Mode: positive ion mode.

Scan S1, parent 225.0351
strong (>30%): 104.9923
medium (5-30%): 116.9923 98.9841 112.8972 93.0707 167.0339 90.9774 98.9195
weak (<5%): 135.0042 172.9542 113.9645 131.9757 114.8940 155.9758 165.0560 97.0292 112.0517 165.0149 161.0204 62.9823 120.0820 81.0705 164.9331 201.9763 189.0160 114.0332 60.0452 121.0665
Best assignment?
By mass alone: 93.0707 C7H9+. Candidate ion formulas, none certain: C5H9N2O8+, score 0.14; C7H14O4PS+, score 0.08. Retention 0.7 min.

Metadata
Sample origin: Mus musculus
Acquired on: Q-Exactive
Preparation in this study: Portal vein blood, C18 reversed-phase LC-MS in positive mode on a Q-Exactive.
This injection: medium: high-fat diet; time: 6 weeks; method: C18 reversed-phase, positive mode, Q-Exactive; treatment: intermittent hypoxia (IHH); genotype: LDLR knockout; latitude and longitude as deposited: 32.84 N, 117.26 W; material: portal vein blood
Data set: Mouse Blood Metabolites
Accession: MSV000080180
